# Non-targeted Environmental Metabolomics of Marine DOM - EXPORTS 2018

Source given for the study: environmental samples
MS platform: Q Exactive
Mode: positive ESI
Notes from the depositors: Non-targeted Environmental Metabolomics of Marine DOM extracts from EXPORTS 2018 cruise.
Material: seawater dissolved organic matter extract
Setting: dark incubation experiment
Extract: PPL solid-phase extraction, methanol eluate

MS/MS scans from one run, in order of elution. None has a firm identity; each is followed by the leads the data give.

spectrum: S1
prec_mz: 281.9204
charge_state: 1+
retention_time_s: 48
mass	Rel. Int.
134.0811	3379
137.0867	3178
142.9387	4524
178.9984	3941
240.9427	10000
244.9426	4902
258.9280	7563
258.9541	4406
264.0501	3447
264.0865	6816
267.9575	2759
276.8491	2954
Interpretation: Likely inorganic or metal-containing ion. Estimated probability 0.80.

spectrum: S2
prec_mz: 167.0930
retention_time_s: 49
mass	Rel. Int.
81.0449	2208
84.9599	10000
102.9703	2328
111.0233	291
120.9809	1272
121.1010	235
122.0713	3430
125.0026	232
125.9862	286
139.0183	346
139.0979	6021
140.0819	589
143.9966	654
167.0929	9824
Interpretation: Best ion formula, uncertain: C7H11N4O+. This scan alone may not settle the call.

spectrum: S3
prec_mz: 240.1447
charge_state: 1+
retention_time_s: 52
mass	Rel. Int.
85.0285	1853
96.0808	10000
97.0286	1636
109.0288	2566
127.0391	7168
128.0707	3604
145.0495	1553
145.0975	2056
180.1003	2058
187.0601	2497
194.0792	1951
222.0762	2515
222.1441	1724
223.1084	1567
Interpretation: Best ion formula, uncertain: C9H22NO6+. Another ion of the same compound would help confirm this. Estimated probability 0.71.
Assigned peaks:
- 145.0495 = C6H9O4+ loss of C3H13NO2
- 128.0707 = C6H10NO2+
- 127.0391 = C6H7O3+
- 109.0288 = C6H5O2+
- 97.0286 = C5H5O2+
- 96.0808 = C6H10N+
- 85.0285 = C4H5O2+

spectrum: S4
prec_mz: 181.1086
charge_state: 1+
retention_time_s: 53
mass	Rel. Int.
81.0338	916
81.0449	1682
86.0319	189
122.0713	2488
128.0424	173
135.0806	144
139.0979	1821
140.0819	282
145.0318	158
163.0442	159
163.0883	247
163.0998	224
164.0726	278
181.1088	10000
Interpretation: Tentatively N-[(4-amino-2-methylpyrimidin-5-yl)methyl]acetamide, CC(=O)NCc1cnc(C)nc1N or a related isomer (C8H12N4O, [M+H]+). Estimated probability 0.51.
Structure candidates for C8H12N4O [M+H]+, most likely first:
- N-[(4-amino-2-methylpyrimidin-5-yl)methyl]acetamide, CC(=O)NCc1cnc(C)nc1N: 29%
- other: 71%
Assigned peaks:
- 181.1088 = C8H13N4O+ precursor
- 140.0819 = C6H10N3O+ loss of C2H3N
- 139.0979 = C6H11N4+ loss of C2H2O
- 122.0713 = C6H8N3+ loss of C2H5NO
- 81.0449 = C4H5N2+
- 81.0338 = C5H5O+

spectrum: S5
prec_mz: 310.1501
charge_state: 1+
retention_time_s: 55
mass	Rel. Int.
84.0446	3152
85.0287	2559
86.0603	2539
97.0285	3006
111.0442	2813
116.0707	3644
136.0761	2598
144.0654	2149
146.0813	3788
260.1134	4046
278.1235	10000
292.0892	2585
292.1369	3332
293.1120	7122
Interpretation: Best ion formula, uncertain: C12H24NO8+. Estimated probability 0.72.
Assigned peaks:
- 278.1235 = C11H20NO7+ loss of CH4O
- 260.1134 = C11H18NO6+ loss of CH6O2
- 146.0813 = C6H12NO3+
- 144.0654 = C6H10NO3+
- 136.0761 = C8H10NO+
- 116.0707 = C5H10NO2+
- 111.0442 = C6H7O2+
- 97.0285 = C5H5O2+
- 86.0603 = C4H8NO+
- 85.0287 = C4H5O2+
- 84.0446 = C4H6NO+

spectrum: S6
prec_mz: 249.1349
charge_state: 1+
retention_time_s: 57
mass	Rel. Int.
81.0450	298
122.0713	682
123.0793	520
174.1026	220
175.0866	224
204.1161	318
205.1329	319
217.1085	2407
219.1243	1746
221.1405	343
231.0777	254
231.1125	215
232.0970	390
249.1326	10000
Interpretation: Neutral losses: CO to 221.1405, CH2O to 219.1243, CH4O to 217.1085. Formula candidates: C12H17N4O2+ 0.79. If right, neutral C12H16N4O2, [M+H]+. Assuming C12H17N4O2+: fragment formulas: 219.1243 C11H15N4O+, 217.1085 C11H13N4O+, 175.0866 C10H11N2O+, 174.1026 C10H12N3+, 122.0713 C6H8N3+, 81.0450 C4H5N2+.

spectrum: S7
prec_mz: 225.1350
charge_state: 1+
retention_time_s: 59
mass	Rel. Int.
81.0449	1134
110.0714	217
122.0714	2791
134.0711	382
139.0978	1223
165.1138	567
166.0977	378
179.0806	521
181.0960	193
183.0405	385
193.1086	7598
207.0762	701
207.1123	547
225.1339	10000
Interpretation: Best ion formula, uncertain: C10H17N4O2+. This spectrum alone may not be enough to confirm it. Estimated probability 0.66.
Assigned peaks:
- 225.1339 = C10H17N4O2+ precursor
- 193.1086 = C9H13N4O+ loss of CH4O
- 179.0806 = C9H11N2O2+ loss of CH6N2
- 166.0977 = C8H12N3O+ loss of C2H5NO
- 165.1138 = C8H13N4+ loss of C2H4O2
- 139.0978 = C6H11N4+ loss of C4H6O2
- 134.0711 = C7H8N3+ loss of C3H9NO2
- 122.0714 = C6H8N3+
- 81.0449 = C4H5N2+

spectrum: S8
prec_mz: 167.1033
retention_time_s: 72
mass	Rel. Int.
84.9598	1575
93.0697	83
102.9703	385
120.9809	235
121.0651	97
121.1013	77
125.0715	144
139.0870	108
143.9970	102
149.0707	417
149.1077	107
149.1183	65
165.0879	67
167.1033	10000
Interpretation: By mass alone: 93.0697 C7H9+.
